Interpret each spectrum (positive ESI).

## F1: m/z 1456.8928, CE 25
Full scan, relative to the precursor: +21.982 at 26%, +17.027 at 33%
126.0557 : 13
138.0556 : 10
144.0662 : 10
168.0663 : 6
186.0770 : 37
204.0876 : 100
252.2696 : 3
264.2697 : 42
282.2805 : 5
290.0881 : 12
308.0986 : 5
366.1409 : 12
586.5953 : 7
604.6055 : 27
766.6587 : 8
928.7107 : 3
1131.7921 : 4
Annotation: Likely formula C71H129N3O27 ([M+H]+, ion C71H130N3O27+). Class: Sphingolipids. tR 647 s.
Ranked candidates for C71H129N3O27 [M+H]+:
- CCCCCCCCCCCCCC=CC(O)C(COC1OC(CO)C(OC2OC(CO)C(OC3OC(CO)C(O)C(O)C3NC(C)=O)C(OC3(C(=O)O)CC(O)C(NC(=O)CO)C(C(O)C(O)CO)O3)C2O)C(O)C1O)NC(=O)CCCCCCCCCCCCCCCCCCCCC: 0.46
- other: 0.54
Peak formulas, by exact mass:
- 126.0557 C6H8NO2+
- 138.0556 C7H8NO2+
- 144.0662 C6H10NO3+
- 168.0663 C8H10NO3+
- 186.0770 C8H12NO4+
- 204.0876 C8H14NO5+
- 264.2697 C18H34N+
- 282.2805 C18H36NO+

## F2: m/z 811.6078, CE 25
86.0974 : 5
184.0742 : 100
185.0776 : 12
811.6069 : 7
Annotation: Lipid PC 38:4 (C46H84NO8P, [M+H]+); chains and positions are not fixed. The selected precursor is its M+1 isotope peak. tR 649 s.

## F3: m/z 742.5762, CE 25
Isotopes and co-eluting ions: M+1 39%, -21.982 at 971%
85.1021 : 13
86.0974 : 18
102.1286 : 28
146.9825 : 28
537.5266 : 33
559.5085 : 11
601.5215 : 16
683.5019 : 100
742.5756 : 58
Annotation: Probably PC O-32:0, C40H82NO7P, as [M+Na]+. Another ion of the same compound would help confirm this. tR 652 s.
Peak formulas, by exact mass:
- 85.1021 C6H13+
- 86.0974 C5H12N+
- 102.1286 C6H16N+
- 146.9825 C2H5NaO4P+
- 537.5266 C35H69O3+
- 559.5085 C35H68NaO3+
- 683.5019 C37H73NaO7P+ (loss of C3H9N)
- 742.5756 precursor

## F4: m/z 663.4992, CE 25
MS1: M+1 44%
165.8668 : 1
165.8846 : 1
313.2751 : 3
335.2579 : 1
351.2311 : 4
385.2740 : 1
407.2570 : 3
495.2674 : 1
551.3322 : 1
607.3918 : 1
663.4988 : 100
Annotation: Tentative composition C41H68NaO5+. tR 653 s.
Peak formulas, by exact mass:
- 313.2751 C19H37O3+
- 335.2579 C19H36NaO3+
- 351.2311 C22H32NaO2+
- 385.2740 C23H38NaO3+
- 663.4988 precursor

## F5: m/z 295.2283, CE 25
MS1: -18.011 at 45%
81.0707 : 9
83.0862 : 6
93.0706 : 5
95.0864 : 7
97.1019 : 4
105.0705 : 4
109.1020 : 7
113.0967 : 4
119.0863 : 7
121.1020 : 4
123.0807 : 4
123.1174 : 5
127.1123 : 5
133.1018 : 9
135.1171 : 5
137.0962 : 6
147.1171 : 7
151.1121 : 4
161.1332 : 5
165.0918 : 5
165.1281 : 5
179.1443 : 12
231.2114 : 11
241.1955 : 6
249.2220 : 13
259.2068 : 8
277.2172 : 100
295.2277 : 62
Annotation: Likely formula C18H30O3 ([M+H]+, ion C18H31O3+). tR 653 s.

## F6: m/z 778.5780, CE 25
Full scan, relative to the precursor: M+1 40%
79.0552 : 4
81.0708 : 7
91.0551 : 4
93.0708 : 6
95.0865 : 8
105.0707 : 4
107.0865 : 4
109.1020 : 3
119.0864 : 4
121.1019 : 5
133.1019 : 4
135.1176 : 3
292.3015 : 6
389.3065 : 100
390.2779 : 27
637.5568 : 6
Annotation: The ion is C45H81NO7P+. tR 654 s.

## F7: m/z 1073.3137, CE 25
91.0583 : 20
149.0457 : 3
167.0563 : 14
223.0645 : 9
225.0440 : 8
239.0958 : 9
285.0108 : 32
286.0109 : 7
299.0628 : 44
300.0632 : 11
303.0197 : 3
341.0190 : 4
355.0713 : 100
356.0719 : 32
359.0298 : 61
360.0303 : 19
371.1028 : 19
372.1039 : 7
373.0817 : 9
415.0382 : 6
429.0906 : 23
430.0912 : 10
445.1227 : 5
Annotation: Reads as siloxane background ion. tR 655 s.

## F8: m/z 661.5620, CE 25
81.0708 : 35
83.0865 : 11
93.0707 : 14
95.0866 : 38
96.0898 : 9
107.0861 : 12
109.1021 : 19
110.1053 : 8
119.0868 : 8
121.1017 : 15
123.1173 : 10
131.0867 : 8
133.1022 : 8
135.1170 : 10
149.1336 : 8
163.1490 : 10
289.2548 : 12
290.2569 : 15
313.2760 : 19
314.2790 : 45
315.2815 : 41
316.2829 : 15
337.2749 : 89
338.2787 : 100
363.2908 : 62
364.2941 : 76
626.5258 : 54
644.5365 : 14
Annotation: The ion is C41H74NO5+. The selected precursor is its M+1 isotope peak. tR 656 s.

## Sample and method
Mass spectrometer: Thermo Q Exactive Plus Orbitrap
Run details: run type: pooled QC; method: positive mode, reversed phase C18; chromatography: Reversed phase; ACQUITY UPLC CSH C18 (100 x 2.1mm,1.7um); material: Liver
Data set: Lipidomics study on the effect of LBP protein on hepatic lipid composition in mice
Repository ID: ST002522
